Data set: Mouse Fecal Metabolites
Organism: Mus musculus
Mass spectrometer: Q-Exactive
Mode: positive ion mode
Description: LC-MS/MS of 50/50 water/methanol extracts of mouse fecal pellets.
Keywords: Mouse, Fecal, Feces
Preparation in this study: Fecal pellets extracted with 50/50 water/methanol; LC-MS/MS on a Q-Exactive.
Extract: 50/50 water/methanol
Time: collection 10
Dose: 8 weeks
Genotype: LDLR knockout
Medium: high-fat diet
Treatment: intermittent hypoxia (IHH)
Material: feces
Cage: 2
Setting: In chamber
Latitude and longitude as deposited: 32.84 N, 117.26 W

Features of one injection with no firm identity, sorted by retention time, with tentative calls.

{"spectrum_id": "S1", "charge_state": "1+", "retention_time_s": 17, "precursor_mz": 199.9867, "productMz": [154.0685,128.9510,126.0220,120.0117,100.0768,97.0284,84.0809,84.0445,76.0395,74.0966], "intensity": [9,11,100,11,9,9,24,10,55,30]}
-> Likely inorganic or metal-containing ion. This scan alone may not settle the call. Estimated probability 0.76.

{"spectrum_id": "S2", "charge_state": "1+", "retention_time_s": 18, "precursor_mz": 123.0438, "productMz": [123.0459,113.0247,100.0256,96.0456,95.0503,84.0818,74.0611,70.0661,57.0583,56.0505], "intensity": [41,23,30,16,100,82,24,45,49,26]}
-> Small ions: 95.0503 C6H7O+, 74.0611 C3H8NO+. No confident formula. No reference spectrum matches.

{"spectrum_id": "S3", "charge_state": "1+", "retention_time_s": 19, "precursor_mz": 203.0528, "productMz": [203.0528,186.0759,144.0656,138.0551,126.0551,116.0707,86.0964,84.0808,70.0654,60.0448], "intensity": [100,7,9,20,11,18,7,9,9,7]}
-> Small ions: 60.0448 C2H6NO+. No confident formula. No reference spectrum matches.
